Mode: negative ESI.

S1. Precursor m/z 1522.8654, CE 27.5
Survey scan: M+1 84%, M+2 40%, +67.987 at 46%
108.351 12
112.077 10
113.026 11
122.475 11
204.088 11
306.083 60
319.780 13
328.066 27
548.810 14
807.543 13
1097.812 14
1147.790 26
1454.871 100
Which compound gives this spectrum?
[M-H+HCOONa]- of C71H129N3O27; a weak lead is CCCCCCCCCCCCCC=CC(O)C(COC1OC(CO)C(OC2OC(CO)C(OC3OC(CO)C(O)C(O)C3NC(C)=O)C(OC3(C(=O)O)CC(O)C(NC(=O)CO)C(C(O)C(O)CO)O3)C2O)C(O)C1O)NC(=O)CCCCCCCCCCCCCCCCCCCCC or something close to it. This ion alone may not settle the call. Retention 12.7 min.
Fragment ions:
113.026 C5H5O3-
112.077 C6H10NO-

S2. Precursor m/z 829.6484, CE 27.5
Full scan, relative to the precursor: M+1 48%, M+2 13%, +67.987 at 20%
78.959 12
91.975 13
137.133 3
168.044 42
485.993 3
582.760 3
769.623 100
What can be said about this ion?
Likely the lipid SM 40:2;O2 (C45H89N2O6P, [M+HCOO]-). Retention 12.6 min.
Fragment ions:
769.623 C44H86N2O6P- (C2H4O2 lost)
168.044 C4H11NO4P-
78.959 O3P-

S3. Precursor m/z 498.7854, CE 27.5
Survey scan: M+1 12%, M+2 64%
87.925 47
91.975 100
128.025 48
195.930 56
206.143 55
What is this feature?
Reads as inorganic or metal-containing ion. Retention 12.5 min.

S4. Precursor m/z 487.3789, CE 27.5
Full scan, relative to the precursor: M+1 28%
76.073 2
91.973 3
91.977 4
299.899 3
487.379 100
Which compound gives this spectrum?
Tentative composition C31H51O4-. Retention 10.8 min.

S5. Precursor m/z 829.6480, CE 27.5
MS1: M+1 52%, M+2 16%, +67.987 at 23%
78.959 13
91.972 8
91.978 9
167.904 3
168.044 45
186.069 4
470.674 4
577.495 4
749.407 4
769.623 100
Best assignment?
Likely the lipid SM 40:2;O2 (C45H89N2O6P, [M+HCOO]-). Retention 13.2 min.
Fragment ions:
769.623 C44H86N2O6P- (C2H4O2 lost)
168.044 C4H11NO4P-
78.959 O3P-

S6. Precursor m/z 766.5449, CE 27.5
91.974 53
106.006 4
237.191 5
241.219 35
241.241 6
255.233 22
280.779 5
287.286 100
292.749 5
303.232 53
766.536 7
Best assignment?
C43H77NO8P-; most likely C43H78NO8P as [M-H]-. No structure assigned. Class: Glycerophospholipids. Retention 9.2 min.
Fragment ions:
766.536 C43H77NO8P- (precursor)
303.232 C20H31O2-
255.233 C16H31O2-
241.219 C15H29O2-

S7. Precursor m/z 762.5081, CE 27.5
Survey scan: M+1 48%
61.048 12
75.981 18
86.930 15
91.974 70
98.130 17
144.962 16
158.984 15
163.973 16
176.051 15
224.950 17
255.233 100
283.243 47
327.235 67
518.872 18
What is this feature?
Likely the lipid PE 38:6 (C43H74NO8P, [M-H]-). Retention 8.9 min.
Fragment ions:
327.235 C22H31O2-
283.243 C21H31-
255.233 C16H31O2-

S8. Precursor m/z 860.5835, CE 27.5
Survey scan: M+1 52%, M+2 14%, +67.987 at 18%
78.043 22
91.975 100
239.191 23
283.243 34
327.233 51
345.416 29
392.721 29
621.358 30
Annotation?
Tentative composition C49H83NO9P-. Retention 13.1 min.
Fragment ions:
621.358 C34H54O8P-
283.243 C21H31-

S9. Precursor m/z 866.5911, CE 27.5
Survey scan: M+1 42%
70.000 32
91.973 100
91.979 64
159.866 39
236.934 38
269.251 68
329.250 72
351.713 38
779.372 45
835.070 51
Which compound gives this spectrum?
Tentative composition C48H85NO10P-. Much of the strong signal is not assigned to this ion. Retention 10.6 min.

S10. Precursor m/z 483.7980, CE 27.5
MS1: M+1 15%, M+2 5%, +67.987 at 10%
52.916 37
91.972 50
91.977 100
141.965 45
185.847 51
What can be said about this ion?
Reads as inorganic or metal-containing ion. Retention 12.5 min.

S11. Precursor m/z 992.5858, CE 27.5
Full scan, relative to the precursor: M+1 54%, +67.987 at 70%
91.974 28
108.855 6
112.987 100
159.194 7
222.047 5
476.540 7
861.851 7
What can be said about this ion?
Tentative composition C51H88NNaO14P-. This ion alone may not settle the call. Retention 12.5 min.

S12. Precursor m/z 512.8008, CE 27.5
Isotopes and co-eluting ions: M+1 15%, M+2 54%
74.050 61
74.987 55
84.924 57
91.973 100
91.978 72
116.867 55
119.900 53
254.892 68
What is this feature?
Reads as inorganic or metal-containing ion. Retention 12.5 min.

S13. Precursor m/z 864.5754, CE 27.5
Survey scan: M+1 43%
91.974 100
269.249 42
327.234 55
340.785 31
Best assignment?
Tentative composition C48H83NO10P-. Much of the strong signal is not assigned to this ion. Retention 9.1 min.

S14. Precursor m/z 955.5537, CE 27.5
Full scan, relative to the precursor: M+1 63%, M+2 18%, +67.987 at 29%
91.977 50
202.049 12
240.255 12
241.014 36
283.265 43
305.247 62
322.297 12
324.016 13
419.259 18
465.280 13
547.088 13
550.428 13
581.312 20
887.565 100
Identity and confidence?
Tentatively the lipid PI 40:6 (C49H83O13P, [M+HCOO]-). Retention 11.0 min.
Fragment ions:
581.312 C27H50O11P-
550.428 C33H58O6-•
547.088 C21H24O15P-
305.247 C20H33O2-
283.265 C18H35O2-
202.049 C8H10O6-•

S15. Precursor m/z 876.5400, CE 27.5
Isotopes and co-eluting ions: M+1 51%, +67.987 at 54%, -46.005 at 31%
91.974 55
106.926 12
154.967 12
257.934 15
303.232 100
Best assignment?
Tentative composition C48H79NO11P-. Retention 11.5 min.
Fragment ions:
303.232 C20H31O2-

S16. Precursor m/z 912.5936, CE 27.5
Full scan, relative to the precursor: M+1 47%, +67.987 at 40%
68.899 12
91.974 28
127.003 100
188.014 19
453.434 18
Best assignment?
Tentative composition C47H88NNaO12P-. This ion alone may not settle the call. Retention 11.2 min.
Fragment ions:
453.434 C29H57O3-
127.003 C3H4NaO4-

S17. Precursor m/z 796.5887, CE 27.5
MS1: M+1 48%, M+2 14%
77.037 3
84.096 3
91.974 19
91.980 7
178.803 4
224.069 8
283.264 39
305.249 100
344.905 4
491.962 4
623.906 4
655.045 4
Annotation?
Tentative composition C45H83NO8P-. This ion alone may not settle the call. Retention 12.5 min.
Fragment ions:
305.249 C20H33O2-
283.264 C18H35O2-
224.069 C7H15NO5P-

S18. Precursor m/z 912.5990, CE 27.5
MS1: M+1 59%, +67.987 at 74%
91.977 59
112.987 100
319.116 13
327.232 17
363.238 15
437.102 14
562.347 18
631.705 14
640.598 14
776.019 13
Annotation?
Tentative composition C47H88NNaO12P-. This ion alone may not settle the call. Retention 12.4 min.
Fragment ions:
562.347 C26H54NNaO8P-
363.238 C18H35O7-
112.987 C2H2NaO4-

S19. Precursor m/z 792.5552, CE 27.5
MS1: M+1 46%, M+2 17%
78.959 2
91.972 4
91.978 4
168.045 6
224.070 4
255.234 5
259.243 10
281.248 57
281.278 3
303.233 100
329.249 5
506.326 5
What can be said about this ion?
C45H79NO8P-; most likely C45H80NO8P as [M-H]-. No structure assigned. Class: Glycerophospholipids. Retention 9.0 min.
Chance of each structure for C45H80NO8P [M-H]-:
PE-NMe2(18:1(9Z)/20:4(5Z,8Z,11Z,14Z)), CCCCCC=CCC=CCC=CCC=CCCCC(=O)OC(COC(=O)CCCCCCCC=CCCCCCCCC)COP(=O)(O)OCCN(C)C, p=24%
PE-NMe2(20:4(5Z,8Z,11Z,14Z)/18:1(9Z)), CCCCCC=CCC=CCC=CCC=CCCCC(=O)OCC(COP(=O)(O)OCCN(C)C)OC(=O)CCCCCCCC=CCCCCCCCC, p=14%
something else, p=62%
Fragment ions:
506.326 C25H49NO7P-
329.249 C22H33O2-
303.233 C20H31O2-
281.248 C18H33O2-
259.243 C19H31-
255.234 C16H31O2-
168.045 C11H6NO-

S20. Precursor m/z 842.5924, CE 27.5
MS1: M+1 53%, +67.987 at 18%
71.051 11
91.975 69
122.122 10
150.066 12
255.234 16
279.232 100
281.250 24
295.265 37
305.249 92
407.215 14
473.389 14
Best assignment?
C46H85NO10P-; most likely C45H84NO8P as [M+HCOO]-. No structure assigned. Class: Glycerophospholipids. Retention 10.3 min.
Fragment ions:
305.249 C20H33O2-
295.265 C19H35O2-
281.250 C18H33O2-
279.232 C18H31O2-
255.234 C16H31O2-
71.051 C4H7O-

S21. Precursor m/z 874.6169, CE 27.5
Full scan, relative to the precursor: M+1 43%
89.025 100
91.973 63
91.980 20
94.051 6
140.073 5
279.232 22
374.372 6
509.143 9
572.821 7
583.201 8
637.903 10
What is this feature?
No confident formula. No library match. Retention 11.2 min.

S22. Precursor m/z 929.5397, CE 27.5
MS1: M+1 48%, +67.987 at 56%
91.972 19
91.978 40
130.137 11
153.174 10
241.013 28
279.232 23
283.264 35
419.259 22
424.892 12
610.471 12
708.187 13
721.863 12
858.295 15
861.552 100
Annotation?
Likely the lipid PI 36:2 (C45H83O13P, [M-H+HCOONa]-). This ion alone may not settle the call. Retention 10.0 min.
Fragment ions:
283.264 C18H35O2-

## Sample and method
Mass spectrometer: Thermo Q Exactive Orbitrap
Run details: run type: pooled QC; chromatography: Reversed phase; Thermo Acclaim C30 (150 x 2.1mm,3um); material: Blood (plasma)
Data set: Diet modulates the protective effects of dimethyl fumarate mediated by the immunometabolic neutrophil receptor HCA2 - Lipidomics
